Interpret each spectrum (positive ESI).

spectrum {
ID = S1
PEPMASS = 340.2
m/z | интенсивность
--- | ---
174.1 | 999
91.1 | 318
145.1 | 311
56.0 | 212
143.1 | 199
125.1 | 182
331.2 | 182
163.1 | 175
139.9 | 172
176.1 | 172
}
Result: Tentative composition C21H30N3O+. A better scan would help confirm this. Retention 3.0 min.

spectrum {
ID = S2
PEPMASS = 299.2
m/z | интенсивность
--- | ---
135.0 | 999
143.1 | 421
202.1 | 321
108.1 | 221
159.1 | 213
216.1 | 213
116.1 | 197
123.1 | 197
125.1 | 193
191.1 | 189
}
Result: [M+H]+ of C16H18N4O2; a weak lead is Nialamide, O=C(CCNNC(=O)c1ccncc1)NCc1ccccc1 or something close to it. A better scan would help confirm this. Estimated probability 0.57. Retention 3.0 min.
Ranked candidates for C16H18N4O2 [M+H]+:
  Nialamide, O=C(CCNNC(=O)c1ccncc1)NCc1ccccc1, p=0.31
  not listed, p=0.69

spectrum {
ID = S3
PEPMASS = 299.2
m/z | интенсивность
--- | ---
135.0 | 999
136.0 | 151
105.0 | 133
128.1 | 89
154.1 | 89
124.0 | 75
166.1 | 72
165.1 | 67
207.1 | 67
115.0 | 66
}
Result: Tentatively Nialamide, O=C(CCNNC(=O)c1ccncc1)NCc1ccccc1 (C16H18N4O2, [M+H]+). A better scan would help confirm this. Estimated probability 0.59. Retention 3.1 min.
Ranked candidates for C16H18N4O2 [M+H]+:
  Nialamide, O=C(CCNNC(=O)c1ccncc1)NCc1ccccc1, p=0.59
  not listed, p=0.41

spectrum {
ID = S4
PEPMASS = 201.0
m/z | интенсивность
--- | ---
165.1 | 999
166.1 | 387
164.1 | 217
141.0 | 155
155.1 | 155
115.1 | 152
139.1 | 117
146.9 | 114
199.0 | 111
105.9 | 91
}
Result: Tentative composition C12H10OP+. May be an in-source fragment. Retention 3.6 min.

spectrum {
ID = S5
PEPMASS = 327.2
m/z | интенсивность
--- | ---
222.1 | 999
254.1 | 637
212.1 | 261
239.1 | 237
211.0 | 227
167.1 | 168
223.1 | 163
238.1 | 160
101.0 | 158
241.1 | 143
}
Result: Tentatively Acepromazine, CC(=O)c1ccc2c(c1)N(CCCN(C)C)c1ccccc1S2 (C19H22N2OS, [M+H]+). Estimated probability 0.56. Retention 3.6 min.
Ranked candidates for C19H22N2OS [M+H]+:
  Acepromazine, CC(=O)c1ccc2c(c1)N(CCCN(C)C)c1ccccc1S2, p=0.56
  not listed, p=0.44

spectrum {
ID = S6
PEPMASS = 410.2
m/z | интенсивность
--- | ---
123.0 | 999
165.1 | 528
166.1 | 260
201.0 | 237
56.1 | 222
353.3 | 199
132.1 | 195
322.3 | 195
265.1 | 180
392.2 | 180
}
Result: Tentatively Trifluperidol, O=C(CCCN1CCC(O)(c2cccc(C(F)(F)F)c2)CC1)c1ccc(F)cc1 (C22H23F4NO2, [M+H]+). Estimated probability 0.56. Retention 4.2 min.
Ranked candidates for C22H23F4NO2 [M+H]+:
  Trifluperidol, O=C(CCCN1CCC(O)(c2cccc(C(F)(F)F)c2)CC1)c1ccc(F)cc1, p=0.56
  not listed, p=0.44

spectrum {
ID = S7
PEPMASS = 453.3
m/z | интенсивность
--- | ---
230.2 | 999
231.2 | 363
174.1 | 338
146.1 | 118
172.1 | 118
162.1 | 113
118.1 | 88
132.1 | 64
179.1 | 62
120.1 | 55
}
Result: Likely Repaglinide, CCOc1cc(CC(=O)NC(CC(C)C)c2ccccc2N2CCCCC2)ccc1C(=O)O or a close isomer (C27H36N2O4, [M+H]+). A better scan would help confirm this. Estimated probability 0.72. Retention 4.5 min.
Ranked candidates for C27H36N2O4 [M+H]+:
  Repaglinide, CCOc1cc(CC(=O)NC(CC(C)C)c2ccccc2N2CCCCC2)ccc1C(=O)O, p=0.42
  not listed, p=0.58

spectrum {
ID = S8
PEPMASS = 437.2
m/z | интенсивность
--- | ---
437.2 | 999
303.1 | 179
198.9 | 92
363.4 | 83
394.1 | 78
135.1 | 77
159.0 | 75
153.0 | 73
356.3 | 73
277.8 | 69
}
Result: Tentative composition C24H31ClN2NaO2+. Another ion of the same compound would help confirm this. Retention 5.2 min.

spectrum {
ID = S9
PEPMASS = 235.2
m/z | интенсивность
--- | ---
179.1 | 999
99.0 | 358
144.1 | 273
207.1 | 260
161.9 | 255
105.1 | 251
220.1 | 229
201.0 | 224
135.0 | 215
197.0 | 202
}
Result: Tentative composition C15H23O2+. A better scan would help confirm this. Retention 5.8 min.

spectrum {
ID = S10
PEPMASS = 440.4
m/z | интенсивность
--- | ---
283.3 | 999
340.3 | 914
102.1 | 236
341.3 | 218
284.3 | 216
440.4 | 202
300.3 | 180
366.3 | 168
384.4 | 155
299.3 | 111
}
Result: C27H54NO3+; most likely C27H53NO3 as [M+H]+. No structure assigned. A better scan would help confirm this. Estimated probability 0.73. Retention 6.0 min.
Ranked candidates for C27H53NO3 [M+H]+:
  CCCCCCCCCCCCCCCC(=O)OCCN1C(C)(C)CC(O)CC1(C)C (in silico), p=0.15
  not listed, p=0.85

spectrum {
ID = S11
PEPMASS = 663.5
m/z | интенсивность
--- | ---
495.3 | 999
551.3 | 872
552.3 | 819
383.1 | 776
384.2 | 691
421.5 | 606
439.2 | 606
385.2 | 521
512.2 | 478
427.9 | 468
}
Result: Tentative composition C42H64O4P+. A better scan would help confirm this. Retention 6.1 min.

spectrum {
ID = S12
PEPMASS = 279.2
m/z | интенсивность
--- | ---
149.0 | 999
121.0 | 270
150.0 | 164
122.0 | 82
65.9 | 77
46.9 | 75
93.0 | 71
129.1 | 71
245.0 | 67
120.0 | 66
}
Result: Tentative composition C16H23O4+. A better scan would help confirm this. Estimated probability 0.87. Retention 6.2 min.
Ranked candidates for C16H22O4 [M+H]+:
  Dibutyl phthalate, CCCCOC(=O)c1ccccc1C(=O)OCCCC, p=0.29
  Diisobutyl phthalate, CC(C)COC(=O)c1ccccc1C(=O)OCC(C)C, p=0.04
  Octyl hydrogen phthalate, CCCCCCCCOC(=O)c1ccccc1C(=O)O, p=0.03
  not listed, p=0.64

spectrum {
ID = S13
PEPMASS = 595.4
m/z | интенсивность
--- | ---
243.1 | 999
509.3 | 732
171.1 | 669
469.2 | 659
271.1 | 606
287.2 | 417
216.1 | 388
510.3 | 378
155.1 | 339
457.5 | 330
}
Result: Tentative composition C33H55O9+. A better scan would help confirm this. Retention 6.2 min.

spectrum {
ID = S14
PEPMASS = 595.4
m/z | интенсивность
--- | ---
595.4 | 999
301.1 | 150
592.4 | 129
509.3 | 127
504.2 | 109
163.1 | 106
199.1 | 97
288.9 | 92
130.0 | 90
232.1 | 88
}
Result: Tentative composition C33H55O9+. A better scan would help confirm this. Retention 6.2 min.

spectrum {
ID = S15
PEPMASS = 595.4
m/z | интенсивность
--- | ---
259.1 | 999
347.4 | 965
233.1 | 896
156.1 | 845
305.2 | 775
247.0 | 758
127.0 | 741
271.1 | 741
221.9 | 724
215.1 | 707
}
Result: Tentative composition C33H55O9+. A better scan would help confirm this. Retention 6.3 min.

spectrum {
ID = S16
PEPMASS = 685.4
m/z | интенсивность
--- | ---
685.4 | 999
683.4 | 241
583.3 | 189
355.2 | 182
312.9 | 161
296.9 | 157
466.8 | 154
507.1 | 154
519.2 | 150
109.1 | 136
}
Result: Tentative composition C42H63NaO4P+. Another ion of the same compound would help confirm this. Retention 6.3 min.

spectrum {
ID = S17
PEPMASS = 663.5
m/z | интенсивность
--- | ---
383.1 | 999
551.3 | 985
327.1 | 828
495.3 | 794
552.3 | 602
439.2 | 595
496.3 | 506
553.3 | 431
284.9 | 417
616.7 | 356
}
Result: Tentative composition C42H64O4P+. A better scan would help confirm this. Retention 6.4 min.

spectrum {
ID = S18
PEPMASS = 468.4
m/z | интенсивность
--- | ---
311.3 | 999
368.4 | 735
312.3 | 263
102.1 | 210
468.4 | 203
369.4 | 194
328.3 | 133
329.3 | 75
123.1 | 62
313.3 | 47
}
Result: [M+H]+ of C29H57NO3; a weak lead is CCCCCCCCCCCCCCCCCC(=O)OCCN1C(C)(C)CC(O)CC1(C)C or something close to it. Estimated probability 0.65. Retention 6.4 min.
Ranked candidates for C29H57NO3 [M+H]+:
  CCCCCCCCCCCCCCCCCC(=O)OCCN1C(C)(C)CC(O)CC1(C)C, p=0.65
  not listed, p=0.35

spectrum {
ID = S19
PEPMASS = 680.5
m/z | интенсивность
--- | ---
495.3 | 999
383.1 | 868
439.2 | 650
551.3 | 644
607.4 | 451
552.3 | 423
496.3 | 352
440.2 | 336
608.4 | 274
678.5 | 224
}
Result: Tentative composition C42H67NO4P+. A better scan would help confirm this. Estimated probability 0.65. Retention 7.0 min.

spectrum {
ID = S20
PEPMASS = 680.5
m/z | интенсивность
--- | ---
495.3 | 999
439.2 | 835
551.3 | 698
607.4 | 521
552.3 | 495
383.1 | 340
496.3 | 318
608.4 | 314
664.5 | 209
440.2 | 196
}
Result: Tentative composition C42H67NO4P+. Another ion of the same compound would help confirm this. Estimated probability 0.58. Retention 7.0 min.

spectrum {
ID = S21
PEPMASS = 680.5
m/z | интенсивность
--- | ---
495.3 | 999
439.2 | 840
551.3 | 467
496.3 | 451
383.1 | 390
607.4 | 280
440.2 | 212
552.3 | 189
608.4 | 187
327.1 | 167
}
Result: Likely Tris(2,4-di-tert-butylphenyl)phosphate, CC(C)(C)c1ccc(OP(=O)(Oc2ccc(C(C)(C)C)cc2C(C)(C)C)Oc2ccc(C(C)(C)C)cc2C(C)(C)C)c(C(C)(C)C)c1 (C42H63O4P, [M+NH4]+). Class: Organic phosphoric acids and derivatives. Estimated probability 0.78. Retention 7.3 min.
Ranked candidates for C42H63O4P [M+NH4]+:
  Tris(2,4-di-tert-butylphenyl)phosphate, CC(C)(C)c1ccc(OP(=O)(Oc2ccc(C(C)(C)C)cc2C(C)(C)C)Oc2ccc(C(C)(C)C)cc2C(C)(C)C)c(C(C)(C)C)c1, p=0.78
  not listed, p=0.22

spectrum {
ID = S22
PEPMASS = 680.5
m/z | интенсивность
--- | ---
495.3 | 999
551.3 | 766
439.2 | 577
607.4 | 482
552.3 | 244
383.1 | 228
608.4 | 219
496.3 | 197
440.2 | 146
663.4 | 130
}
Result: Likely Tris(2,4-di-tert-butylphenyl)phosphate, CC(C)(C)c1ccc(OP(=O)(Oc2ccc(C(C)(C)C)cc2C(C)(C)C)Oc2ccc(C(C)(C)C)cc2C(C)(C)C)c(C(C)(C)C)c1 (C42H63O4P, [M+NH4]+). Class: Organic phosphoric acids and derivatives. Estimated probability 0.83. Retention 7.3 min.
Ranked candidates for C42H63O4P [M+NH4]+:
  Tris(2,4-di-tert-butylphenyl)phosphate, CC(C)(C)c1ccc(OP(=O)(Oc2ccc(C(C)(C)C)cc2C(C)(C)C)Oc2ccc(C(C)(C)C)cc2C(C)(C)C)c(C(C)(C)C)c1, p=0.83
  not listed, p=0.17

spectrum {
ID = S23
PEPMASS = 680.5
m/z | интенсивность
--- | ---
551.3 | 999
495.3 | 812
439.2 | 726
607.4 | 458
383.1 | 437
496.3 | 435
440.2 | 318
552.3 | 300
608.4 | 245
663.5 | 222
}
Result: Likely Tris(2,4-di-tert-butylphenyl)phosphate, CC(C)(C)c1ccc(OP(=O)(Oc2ccc(C(C)(C)C)cc2C(C)(C)C)Oc2ccc(C(C)(C)C)cc2C(C)(C)C)c(C(C)(C)C)c1 (C42H63O4P, [M+NH4]+). Class: Organic phosphoric acids and derivatives. Estimated probability 0.82. Retention 7.3 min.
Ranked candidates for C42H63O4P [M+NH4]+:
  Tris(2,4-di-tert-butylphenyl)phosphate, CC(C)(C)c1ccc(OP(=O)(Oc2ccc(C(C)(C)C)cc2C(C)(C)C)Oc2ccc(C(C)(C)C)cc2C(C)(C)C)c(C(C)(C)C)c1, p=0.82
  not listed, p=0.18

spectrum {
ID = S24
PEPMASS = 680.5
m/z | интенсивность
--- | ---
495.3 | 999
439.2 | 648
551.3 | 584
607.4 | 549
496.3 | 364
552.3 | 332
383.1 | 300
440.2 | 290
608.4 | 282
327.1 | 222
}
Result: Tentative composition C42H67NO4P+. A better scan would help confirm this. Estimated probability 0.64. Retention 7.4 min.

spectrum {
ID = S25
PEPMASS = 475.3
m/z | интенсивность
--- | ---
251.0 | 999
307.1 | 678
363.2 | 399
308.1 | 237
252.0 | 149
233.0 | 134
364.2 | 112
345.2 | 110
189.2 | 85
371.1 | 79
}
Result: Tentatively bis(2,4-ditert-butylphenyl) hydrogen phosphate, CC(C)(C)c1ccc(OP(=O)(O)Oc2ccc(C(C)(C)C)cc2C(C)(C)C)c(C(C)(C)C)c1 (C28H43O4P, [M+H]+). A better scan would help confirm this. Estimated probability 0.55. Retention 7.6 min.
Ranked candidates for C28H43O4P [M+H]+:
  bis(2,4-ditert-butylphenyl) hydrogen phosphate, CC(C)(C)c1ccc(OP(=O)(O)Oc2ccc(C(C)(C)C)cc2C(C)(C)C)c(C(C)(C)C)c1, p=0.55
  not listed, p=0.45

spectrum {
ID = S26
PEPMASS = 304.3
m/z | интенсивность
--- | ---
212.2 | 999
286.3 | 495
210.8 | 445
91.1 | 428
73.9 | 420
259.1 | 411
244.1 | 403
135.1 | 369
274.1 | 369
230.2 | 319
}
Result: Composition C21H38N+; not identified further. A better scan would help confirm this. Retention 7.7 min.

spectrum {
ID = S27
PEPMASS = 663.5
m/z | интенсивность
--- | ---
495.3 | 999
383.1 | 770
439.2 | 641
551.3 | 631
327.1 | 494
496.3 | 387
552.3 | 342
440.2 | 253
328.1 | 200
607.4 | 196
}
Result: Likely Tris(2,4-di-tert-butylphenyl)phosphate, CC(C)(C)c1ccc(OP(=O)(Oc2ccc(C(C)(C)C)cc2C(C)(C)C)Oc2ccc(C(C)(C)C)cc2C(C)(C)C)c(C(C)(C)C)c1 (C42H63O4P, [M+H]+). Class: Organic phosphoric acids and derivatives. Estimated probability 0.78. Retention 7.9 min.
Ranked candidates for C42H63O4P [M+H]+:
  Tris(2,4-di-tert-butylphenyl)phosphate, CC(C)(C)c1ccc(OP(=O)(Oc2ccc(C(C)(C)C)cc2C(C)(C)C)Oc2ccc(C(C)(C)C)cc2C(C)(C)C)c(C(C)(C)C)c1, p=0.78
  not listed, p=0.22

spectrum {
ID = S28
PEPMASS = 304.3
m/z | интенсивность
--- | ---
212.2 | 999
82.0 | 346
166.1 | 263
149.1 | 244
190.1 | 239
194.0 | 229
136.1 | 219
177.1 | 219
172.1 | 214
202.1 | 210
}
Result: Tentative composition C21H38N+. A better scan would help confirm this. Retention 8.0 min.

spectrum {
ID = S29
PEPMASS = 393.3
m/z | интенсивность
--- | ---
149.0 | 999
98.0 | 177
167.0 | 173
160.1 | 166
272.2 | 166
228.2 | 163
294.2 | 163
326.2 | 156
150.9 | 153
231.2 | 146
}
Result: Tentative composition C22H42NaO4+. A better scan would help confirm this. Retention 8.0 min.

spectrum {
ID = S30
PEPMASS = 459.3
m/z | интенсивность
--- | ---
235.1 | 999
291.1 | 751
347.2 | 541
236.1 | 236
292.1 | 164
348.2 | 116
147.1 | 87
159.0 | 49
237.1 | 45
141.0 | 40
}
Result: C28H44O3P+; most likely C28H43O3P as [M+H]+. No structure assigned. Class: Benzene and substituted derivatives. Estimated probability 0.89. Retention 8.1 min.
Ranked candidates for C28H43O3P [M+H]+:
  bis(2,4-ditert-butylphenyl) hydrogen phosphite, CC(C)(C)c1ccc(OP(O)Oc2ccc(C(C)(C)C)cc2C(C)(C)C)c(C(C)(C)C)c1, p=0.49
  bis(3,5-ditert-butylphenyl) hydrogen phosphite, CC(C)(C)c1cc(OP(O)Oc2cc(C(C)(C)C)cc(C(C)(C)C)c2)cc(C(C)(C)C)c1, p=0.03
  bis(3,4-ditert-butylphenyl) hydrogen phosphite, CC(C)(C)c1ccc(OP(O)Oc2ccc(C(C)(C)C)c(C(C)(C)C)c2)cc1C(C)(C)C, p=0.03
  not listed, p=0.45

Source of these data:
Instrument: maXis
Study design: A library of known pharmacologically active compounds was pooled by plate row and analysed by LC-MS/MS to build reference spectra for a spectral library. Each run holds a pool of compounds from one library stock plate, with no biological comparison.
Preparation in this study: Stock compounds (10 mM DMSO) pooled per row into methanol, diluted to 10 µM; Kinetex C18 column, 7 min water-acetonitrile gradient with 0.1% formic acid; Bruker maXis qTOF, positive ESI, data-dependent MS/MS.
Dose: 10 µM
Extract: methanol
Run type: standard
Project: NIH Pharmacologically Active Library
Accession: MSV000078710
